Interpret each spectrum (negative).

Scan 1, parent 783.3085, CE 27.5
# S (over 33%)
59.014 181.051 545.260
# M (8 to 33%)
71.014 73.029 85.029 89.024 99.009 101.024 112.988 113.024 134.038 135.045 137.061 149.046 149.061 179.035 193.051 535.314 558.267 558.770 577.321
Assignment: Tentative composition C37H51O18-.
Fragment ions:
- m/z 193.051 C10H9O4-
- m/z 181.051 C9H9O4-
- m/z 179.035 C9H7O4-
- m/z 149.061 C9H9O2-
- m/z 149.046 C5H9O5-
- m/z 137.061 C8H9O2-
- m/z 135.045 C8H7O2-
- m/z 134.038 C8H6O2-•
- m/z 113.024 C5H5O3-
- m/z 112.988 C4HO4-
- m/z 101.024 C4H5O3-
- m/z 99.009 C4H3O3-
- m/z 89.024 C3H5O3-
- m/z 85.029 C4H5O2-
- m/z 73.029 C3H5O2-
- m/z 71.014 C3H3O2-
- m/z 59.014 C2H3O2-

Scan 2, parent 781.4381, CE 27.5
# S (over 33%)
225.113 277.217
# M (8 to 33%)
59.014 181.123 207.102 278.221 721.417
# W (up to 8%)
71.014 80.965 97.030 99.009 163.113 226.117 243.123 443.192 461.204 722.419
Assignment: Tentative composition C41H65O14-.

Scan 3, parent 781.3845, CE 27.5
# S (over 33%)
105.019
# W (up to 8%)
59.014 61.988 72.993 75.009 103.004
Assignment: Fragments with one fitting formula: 105.019 C3H5O4-, 72.993 C2HO3-. No confident formula. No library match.

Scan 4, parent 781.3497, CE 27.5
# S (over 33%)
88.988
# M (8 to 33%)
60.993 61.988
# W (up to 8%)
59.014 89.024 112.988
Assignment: Fragments with one fitting formula: 89.024 C3H5O3-, 59.014 C2H3O2-. No confident formula. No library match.

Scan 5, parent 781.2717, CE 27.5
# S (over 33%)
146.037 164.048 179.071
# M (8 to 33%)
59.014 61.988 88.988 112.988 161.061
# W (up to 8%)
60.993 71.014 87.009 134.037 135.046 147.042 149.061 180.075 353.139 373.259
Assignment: Fragments with one fitting formula: 87.009 C3H3O3-, 71.014 C3H3O2-, 59.014 C2H3O2-. No confident formula. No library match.

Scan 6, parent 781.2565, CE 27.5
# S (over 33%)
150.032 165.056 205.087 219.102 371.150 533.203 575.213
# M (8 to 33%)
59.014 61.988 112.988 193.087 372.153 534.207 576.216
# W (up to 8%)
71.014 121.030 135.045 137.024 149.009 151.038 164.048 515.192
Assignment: Ion C36H45O19-, likely [M-H]- of C36H46O19; structure open.
Fragment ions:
- m/z 371.150 C21H23O6-
- m/z 219.102 C13H15O3-
- m/z 205.087 C12H13O3-
- m/z 193.087 C11H13O3-
- m/z 165.056 C9H9O3-
- m/z 150.032 C8H6O3-•
- m/z 149.009 C4H5O6-
- m/z 137.024 C7H5O3-
- m/z 135.045 C8H7O2-
- m/z 121.030 C7H5O2-
- m/z 112.988 C4HO4-
- m/z 71.014 C3H3O2-
- m/z 59.014 C2H3O2-

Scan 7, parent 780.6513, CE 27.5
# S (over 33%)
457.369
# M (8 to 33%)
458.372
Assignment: Tentative composition C50H86NO5-.
Fragment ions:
- m/z 457.369 C30H49O3-

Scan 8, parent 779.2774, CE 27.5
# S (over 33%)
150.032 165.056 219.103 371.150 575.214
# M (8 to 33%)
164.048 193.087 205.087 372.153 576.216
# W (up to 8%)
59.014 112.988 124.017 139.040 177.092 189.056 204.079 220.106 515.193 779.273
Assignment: Tentative composition C37H47O18-.
Fragment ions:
- m/z 779.273 C37H47O18- (precursor)
- m/z 575.214 C29H35O12-
- m/z 515.193 C27H31O10-
- m/z 219.103 C13H15O3-
- m/z 205.087 C12H13O3-
- m/z 193.087 C11H13O3-
- m/z 165.056 C9H9O3-
- m/z 150.032 C8H6O3-•
- m/z 112.988 C4HO4-
- m/z 59.014 C2H3O2-

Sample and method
Species named by the depositors: Pterocarpus macrocarpus
Mass spectrometer: Q Exactive
Study: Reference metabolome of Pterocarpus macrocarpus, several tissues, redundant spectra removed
